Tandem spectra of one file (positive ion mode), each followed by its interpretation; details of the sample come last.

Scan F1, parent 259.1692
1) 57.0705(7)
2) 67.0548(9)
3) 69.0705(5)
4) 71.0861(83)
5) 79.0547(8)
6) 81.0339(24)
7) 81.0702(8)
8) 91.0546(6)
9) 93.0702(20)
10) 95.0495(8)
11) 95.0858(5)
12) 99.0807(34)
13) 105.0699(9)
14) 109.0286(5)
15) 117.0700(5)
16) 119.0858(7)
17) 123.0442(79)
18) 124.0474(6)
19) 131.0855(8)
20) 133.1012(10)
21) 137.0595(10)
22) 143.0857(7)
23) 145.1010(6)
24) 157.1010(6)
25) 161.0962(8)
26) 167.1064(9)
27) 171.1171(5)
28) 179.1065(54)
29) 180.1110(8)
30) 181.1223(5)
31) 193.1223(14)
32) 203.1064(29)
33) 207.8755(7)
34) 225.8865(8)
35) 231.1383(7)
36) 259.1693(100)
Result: Fragments with one fitting formula: 171.1171 C13H15+, 157.1010 C12H13+, 145.1010 C11H13+, 143.0857 C11H11+, 133.1012 C10H13+, 131.0855 C10H11+, 123.0442 C7H7O2+, 119.0858 C9H11+, 117.0700 C9H9+, 109.0286 C6H5O2+, 105.0699 C8H9+, 99.0807 C6H11O+, 95.0858 C7H11+, 95.0495 C6H7O+, 93.0702 C7H9+, 91.0546 C7H7+, 81.0702 C6H9+, 81.0339 C5H5O+, 79.0547 C6H7+, 71.0861 C5H11+, 69.0705 C5H9+, 67.0548 C5H7+, 57.0705 C4H9+. No confident formula. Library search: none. Observed at 294 s.

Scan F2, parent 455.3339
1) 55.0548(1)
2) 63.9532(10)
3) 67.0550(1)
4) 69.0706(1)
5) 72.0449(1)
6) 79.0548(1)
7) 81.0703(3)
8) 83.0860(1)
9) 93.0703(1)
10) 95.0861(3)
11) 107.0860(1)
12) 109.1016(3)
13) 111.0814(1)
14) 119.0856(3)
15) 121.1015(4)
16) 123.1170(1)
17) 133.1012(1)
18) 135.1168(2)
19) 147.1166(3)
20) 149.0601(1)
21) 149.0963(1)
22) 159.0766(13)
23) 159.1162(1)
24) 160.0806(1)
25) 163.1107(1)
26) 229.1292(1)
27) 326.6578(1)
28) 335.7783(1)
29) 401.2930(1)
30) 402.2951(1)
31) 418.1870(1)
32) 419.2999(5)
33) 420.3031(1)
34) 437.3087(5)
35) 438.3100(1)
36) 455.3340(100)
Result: Fragments with one fitting formula: 159.0766 C6H11N2O3+, 149.0963 C10H13O+, 147.1166 C11H15+, 135.1168 C10H15+, 133.1012 C10H13+, 123.1170 C9H15+, 119.0856 C9H11+, 111.0814 C7H11O+, 109.1016 C8H13+, 107.0860 C8H11+, 95.0861 C7H11+, 93.0703 C7H9+, 83.0860 C6H11+, 81.0703 C6H9+, 79.0548 C6H7+, 72.0449 C3H6NO+, 69.0706 C5H9+, 67.0550 C5H7+, 55.0548 C4H7+. No confident formula. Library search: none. Observed at 296 s.

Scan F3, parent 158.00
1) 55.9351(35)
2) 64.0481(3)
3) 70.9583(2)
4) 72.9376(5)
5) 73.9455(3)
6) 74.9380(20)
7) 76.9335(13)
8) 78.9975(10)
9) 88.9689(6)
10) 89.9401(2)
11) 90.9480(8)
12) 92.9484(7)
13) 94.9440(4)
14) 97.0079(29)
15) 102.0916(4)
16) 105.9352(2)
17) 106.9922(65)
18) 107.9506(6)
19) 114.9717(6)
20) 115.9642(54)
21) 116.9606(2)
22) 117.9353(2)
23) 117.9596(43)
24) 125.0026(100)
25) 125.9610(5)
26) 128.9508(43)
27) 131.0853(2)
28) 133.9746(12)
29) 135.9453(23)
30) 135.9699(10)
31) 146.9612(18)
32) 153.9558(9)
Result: Reads as inorganic or metal-containing ion. Observed at 289 s.

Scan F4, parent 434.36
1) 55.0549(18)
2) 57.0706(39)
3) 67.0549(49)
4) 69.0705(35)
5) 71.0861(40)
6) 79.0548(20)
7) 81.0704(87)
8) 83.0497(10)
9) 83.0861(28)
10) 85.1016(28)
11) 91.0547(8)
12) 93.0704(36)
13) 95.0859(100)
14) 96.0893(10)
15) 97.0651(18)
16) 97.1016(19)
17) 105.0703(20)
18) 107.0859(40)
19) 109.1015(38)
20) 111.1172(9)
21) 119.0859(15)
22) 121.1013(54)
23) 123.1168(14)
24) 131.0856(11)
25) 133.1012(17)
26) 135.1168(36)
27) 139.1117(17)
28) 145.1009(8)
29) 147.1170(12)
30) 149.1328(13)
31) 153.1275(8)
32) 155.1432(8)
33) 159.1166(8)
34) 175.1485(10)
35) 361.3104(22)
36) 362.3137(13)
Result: Fragments with one fitting formula: 159.1166 C12H15+, 155.1432 C10H19O+, 149.1328 C11H17+, 147.1170 C11H15+, 145.1009 C11H13+, 135.1168 C10H15+, 133.1012 C10H13+, 131.0856 C10H11+, 123.1168 C9H15+, 119.0859 C9H11+, 111.1172 C8H15+, 109.1015 C8H13+, 107.0859 C8H11+, 105.0703 C8H9+, 97.1016 C7H13+, 97.0651 C6H9O+, 95.0859 C7H11+, 93.0704 C7H9+, 91.0547 C7H7+, 85.1016 C6H13+, 83.0861 C6H11+, 83.0497 C5H7O+, 81.0704 C6H9+, 79.0548 C6H7+, 71.0861 C5H11+, 69.0705 C5H9+, 67.0549 C5H7+, 57.0706 C4H9+, 55.0549 C4H7+. No confident formula. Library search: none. Observed at 296 s.

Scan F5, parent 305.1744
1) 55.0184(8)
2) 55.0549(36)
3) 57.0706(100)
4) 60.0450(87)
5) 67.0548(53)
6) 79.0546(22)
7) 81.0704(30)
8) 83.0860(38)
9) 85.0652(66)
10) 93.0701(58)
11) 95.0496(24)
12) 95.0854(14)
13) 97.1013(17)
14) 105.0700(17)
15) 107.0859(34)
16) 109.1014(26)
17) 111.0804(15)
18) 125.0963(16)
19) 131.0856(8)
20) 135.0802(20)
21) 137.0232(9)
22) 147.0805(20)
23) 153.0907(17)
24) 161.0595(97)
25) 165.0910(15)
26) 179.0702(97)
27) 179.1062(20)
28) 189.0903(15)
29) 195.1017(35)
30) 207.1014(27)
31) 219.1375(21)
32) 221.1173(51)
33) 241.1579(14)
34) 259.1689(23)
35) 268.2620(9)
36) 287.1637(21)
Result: Fragments with one fitting formula: 131.0856 C10H11+, 125.0963 C8H13O+, 109.1014 C8H13+, 107.0859 C8H11+, 105.0700 C8H9+, 97.1013 C7H13+, 95.0854 C7H11+, 95.0496 C6H7O+, 93.0701 C7H9+, 85.0652 C5H9O+, 83.0860 C6H11+, 81.0704 C6H9+, 79.0546 C6H7+, 67.0548 C5H7+, 60.0450 C2H6NO+, 57.0706 C4H9+, 55.0549 C4H7+, 55.0184 C3H3O+. No confident formula. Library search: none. Observed at 288 s.

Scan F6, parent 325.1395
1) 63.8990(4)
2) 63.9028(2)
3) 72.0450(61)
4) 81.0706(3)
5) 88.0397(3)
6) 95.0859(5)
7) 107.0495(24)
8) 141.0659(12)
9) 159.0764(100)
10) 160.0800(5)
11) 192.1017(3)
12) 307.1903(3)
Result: Fragments with one fitting formula: 159.0764 C6H11N2O3+, 141.0659 C6H9N2O2+, 107.0495 C7H7O+, 72.0450 C3H6NO+. No confident formula. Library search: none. Observed at 296 s.

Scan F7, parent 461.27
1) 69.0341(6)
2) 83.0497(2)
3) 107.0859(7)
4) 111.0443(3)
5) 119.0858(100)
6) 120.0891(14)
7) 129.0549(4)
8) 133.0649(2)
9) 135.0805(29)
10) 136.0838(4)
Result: Fragments with one fitting formula: 119.0858 C9H11+, 107.0859 C8H11+, 69.0341 C4H5O+. No confident formula. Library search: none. Observed at 292 s.

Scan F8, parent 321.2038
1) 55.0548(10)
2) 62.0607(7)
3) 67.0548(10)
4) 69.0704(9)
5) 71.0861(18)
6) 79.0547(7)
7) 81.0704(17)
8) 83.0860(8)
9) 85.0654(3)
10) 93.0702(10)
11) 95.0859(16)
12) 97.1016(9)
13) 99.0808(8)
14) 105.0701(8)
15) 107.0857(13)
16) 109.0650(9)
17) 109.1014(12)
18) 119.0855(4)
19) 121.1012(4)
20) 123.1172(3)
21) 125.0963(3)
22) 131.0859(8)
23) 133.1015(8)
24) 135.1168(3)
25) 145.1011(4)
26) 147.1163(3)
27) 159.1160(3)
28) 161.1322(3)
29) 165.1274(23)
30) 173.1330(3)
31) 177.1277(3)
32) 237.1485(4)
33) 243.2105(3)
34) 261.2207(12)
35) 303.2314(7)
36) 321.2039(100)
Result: Fragments with one fitting formula: 161.1322 C12H17+, 147.1163 C11H15+, 135.1168 C10H15+, 125.0963 C8H13O+, 123.1172 C9H15+, 119.0855 C9H11+, 109.1014 C8H13+, 109.0650 C7H9O+, 107.0857 C8H11+, 105.0701 C8H9+, 99.0808 C6H11O+, 97.1016 C7H13+, 95.0859 C7H11+, 93.0702 C7H9+, 85.0654 C5H9O+, 83.0860 C6H11+, 81.0704 C6H9+, 79.0547 C6H7+, 71.0861 C5H11+, 69.0704 C5H9+, 67.0548 C5H7+, 62.0607 C2H8NO+, 55.0548 C4H7+. No confident formula. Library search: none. Observed at 295 s.

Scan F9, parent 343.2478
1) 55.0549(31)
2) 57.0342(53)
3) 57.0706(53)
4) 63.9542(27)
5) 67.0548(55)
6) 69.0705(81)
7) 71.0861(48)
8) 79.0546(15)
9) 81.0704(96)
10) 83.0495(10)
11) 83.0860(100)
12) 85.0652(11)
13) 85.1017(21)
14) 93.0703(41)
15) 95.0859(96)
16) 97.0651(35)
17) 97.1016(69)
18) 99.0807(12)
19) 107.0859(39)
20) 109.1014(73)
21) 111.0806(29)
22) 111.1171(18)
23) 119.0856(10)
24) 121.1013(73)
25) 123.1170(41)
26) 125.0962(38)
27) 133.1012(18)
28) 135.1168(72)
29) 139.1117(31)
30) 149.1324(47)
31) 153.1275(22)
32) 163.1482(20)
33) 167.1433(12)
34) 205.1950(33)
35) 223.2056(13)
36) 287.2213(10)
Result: Fragments with one fitting formula: 167.1433 C11H19O+, 163.1482 C12H19+, 149.1324 C11H17+, 135.1168 C10H15+, 133.1012 C10H13+, 125.0962 C8H13O+, 123.1170 C9H15+, 119.0856 C9H11+, 111.1171 C8H15+, 111.0806 C7H11O+, 109.1014 C8H13+, 107.0859 C8H11+, 99.0807 C6H11O+, 97.1016 C7H13+, 97.0651 C6H9O+, 95.0859 C7H11+, 93.0703 C7H9+, 85.1017 C6H13+, 85.0652 C5H9O+, 83.0860 C6H11+, 83.0495 C5H7O+, 81.0704 C6H9+, 79.0546 C6H7+, 71.0861 C5H11+, 69.0705 C5H9+, 67.0548 C5H7+, 57.0706 C4H9+, 57.0342 C3H5O+, 55.0549 C4H7+. No confident formula. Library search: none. Observed at 292 s.

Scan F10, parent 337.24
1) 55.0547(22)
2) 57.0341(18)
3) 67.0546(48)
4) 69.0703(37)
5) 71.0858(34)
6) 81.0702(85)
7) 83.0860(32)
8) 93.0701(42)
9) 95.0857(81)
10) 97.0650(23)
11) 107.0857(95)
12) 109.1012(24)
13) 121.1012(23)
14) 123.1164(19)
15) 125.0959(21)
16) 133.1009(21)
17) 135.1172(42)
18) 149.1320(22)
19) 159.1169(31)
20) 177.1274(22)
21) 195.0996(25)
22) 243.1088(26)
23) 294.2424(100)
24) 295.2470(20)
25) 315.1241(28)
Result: Fragments with one fitting formula: 159.1169 C12H15+, 149.1320 C11H17+, 135.1172 C10H15+, 133.1009 C10H13+, 123.1164 C9H15+, 109.1012 C8H13+, 107.0857 C8H11+, 97.0650 C6H9O+, 95.0857 C7H11+, 93.0701 C7H9+, 83.0860 C6H11+, 81.0702 C6H9+, 71.0858 C5H11+, 69.0703 C5H9+, 67.0546 C5H7+, 57.0341 C3H5O+, 55.0547 C4H7+. No confident formula. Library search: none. Observed at 298 s.

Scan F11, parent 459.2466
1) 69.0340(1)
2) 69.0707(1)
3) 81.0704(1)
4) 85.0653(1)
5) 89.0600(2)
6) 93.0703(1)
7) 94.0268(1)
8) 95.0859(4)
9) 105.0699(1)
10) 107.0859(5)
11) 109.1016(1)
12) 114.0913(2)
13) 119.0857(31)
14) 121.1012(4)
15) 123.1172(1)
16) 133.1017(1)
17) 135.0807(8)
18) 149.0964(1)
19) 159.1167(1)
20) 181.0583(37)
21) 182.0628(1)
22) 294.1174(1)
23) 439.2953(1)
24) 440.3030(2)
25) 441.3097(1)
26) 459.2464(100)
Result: Fragments with one fitting formula: 135.0807 C9H11O+, 119.0857 C9H11+, 107.0859 C8H11+, 95.0859 C7H11+. No confident formula. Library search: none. Observed at 297 s.

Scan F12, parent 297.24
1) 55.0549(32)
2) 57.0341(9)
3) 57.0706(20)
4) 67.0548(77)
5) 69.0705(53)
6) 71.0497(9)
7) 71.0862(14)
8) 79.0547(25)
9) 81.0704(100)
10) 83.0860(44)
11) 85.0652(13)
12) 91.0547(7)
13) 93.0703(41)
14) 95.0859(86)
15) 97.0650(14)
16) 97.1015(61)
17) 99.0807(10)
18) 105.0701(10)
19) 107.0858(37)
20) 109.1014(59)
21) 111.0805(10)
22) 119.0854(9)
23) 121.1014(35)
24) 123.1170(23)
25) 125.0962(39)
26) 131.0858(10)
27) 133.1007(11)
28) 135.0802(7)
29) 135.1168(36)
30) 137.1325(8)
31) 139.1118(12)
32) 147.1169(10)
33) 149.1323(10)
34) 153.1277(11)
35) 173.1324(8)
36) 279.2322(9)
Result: Fragments with one fitting formula: 97.1015 C7H13+, 97.0650 C6H9O+, 95.0859 C7H11+, 93.0703 C7H9+, 91.0547 C7H7+, 85.0652 C5H9O+, 83.0860 C6H11+, 81.0704 C6H9+, 79.0547 C6H7+, 71.0862 C5H11+, 71.0497 C4H7O+, 69.0705 C5H9+, 67.0548 C5H7+, 57.0706 C4H9+, 57.0341 C3H5O+, 55.0549 C4H7+. No confident formula. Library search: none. Observed at 298 s.

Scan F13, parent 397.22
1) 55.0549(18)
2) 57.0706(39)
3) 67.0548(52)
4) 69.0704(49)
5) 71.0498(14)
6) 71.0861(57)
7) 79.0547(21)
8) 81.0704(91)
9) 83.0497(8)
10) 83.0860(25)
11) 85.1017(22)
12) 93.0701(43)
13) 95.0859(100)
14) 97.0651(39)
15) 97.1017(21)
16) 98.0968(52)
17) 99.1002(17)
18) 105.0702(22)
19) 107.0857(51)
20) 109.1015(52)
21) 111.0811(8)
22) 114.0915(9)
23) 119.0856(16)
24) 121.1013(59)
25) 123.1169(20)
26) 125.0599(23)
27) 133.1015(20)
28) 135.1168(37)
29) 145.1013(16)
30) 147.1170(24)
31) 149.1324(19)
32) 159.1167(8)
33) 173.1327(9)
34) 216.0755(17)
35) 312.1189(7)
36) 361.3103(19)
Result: Fragments with one fitting formula: 173.1327 C13H17+, 159.1167 C12H15+, 149.1324 C11H17+, 147.1170 C11H15+, 145.1013 C11H13+, 135.1168 C10H15+, 133.1015 C10H13+, 125.0599 C7H9O2+, 123.1169 C9H15+, 119.0856 C9H11+, 114.0915 C6H12NO+, 111.0811 C7H11O+, 109.1015 C8H13+, 107.0857 C8H11+, 105.0702 C8H9+, 98.0968 C6H12N+, 97.1017 C7H13+, 97.0651 C6H9O+, 95.0859 C7H11+, 93.0701 C7H9+, 85.1017 C6H13+, 83.0860 C6H11+, 83.0497 C5H7O+, 81.0704 C6H9+, 79.0547 C6H7+, 71.0861 C5H11+, 71.0498 C4H7O+, 69.0704 C5H9+, 67.0548 C5H7+, 57.0706 C4H9+, 55.0549 C4H7+. No confident formula. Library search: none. Observed at 289 s.

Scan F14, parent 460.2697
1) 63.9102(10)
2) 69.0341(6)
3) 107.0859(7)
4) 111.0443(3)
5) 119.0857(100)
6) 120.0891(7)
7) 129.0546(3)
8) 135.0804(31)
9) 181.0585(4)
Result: Fragments with one fitting formula: 119.0857 C9H11+, 107.0859 C8H11+, 69.0341 C4H5O+. No confident formula. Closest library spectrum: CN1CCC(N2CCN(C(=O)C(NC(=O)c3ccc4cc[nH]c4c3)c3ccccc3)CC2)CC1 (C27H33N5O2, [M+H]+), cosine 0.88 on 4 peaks; too weak to name it. Observed at 295 s.

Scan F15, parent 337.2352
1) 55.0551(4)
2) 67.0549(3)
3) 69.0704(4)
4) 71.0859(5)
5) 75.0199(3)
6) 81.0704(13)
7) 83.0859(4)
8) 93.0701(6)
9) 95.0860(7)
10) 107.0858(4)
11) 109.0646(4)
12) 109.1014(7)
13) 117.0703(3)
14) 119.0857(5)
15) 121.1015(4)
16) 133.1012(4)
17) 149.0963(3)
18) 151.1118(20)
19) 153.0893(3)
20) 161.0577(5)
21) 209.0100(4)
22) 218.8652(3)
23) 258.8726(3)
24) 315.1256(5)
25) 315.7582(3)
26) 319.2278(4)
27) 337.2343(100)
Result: Fragments with one fitting formula: 133.1012 C10H13+, 119.0857 C9H11+, 117.0703 C9H9+, 109.1014 C8H13+, 107.0858 C8H11+, 95.0860 C7H11+, 93.0701 C7H9+, 83.0859 C6H11+, 81.0704 C6H9+, 71.0859 C5H11+, 69.0704 C5H9+, 67.0549 C5H7+, 55.0551 C4H7+. No confident formula. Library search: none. Observed at 293 s.

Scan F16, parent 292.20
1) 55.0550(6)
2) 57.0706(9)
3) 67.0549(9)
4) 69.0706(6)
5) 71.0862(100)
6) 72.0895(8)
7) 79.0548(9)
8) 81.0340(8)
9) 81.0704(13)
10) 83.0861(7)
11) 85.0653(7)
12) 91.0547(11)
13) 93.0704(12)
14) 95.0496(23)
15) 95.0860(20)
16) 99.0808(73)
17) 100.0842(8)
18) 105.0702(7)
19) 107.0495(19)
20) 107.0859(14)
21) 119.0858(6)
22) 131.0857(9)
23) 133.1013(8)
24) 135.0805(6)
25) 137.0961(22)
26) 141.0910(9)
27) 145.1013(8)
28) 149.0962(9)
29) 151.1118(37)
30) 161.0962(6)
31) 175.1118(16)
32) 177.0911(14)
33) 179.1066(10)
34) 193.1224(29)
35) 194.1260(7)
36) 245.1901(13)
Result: Best ion formula, uncertain: C18H27O3+. What was isolated is the M+1 isotope of that ion. Observed at 297 s.

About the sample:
Sample origin: Euphorbiaceae
Instrument: Q-Exactive Plus
Preparation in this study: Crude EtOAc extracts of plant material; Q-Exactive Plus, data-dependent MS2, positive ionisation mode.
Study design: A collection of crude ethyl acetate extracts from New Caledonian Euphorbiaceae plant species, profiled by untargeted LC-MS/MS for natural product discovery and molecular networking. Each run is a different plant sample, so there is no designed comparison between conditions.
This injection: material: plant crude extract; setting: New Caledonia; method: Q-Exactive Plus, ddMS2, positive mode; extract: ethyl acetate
Data set: New Caledonian Euphorbiaceae part1
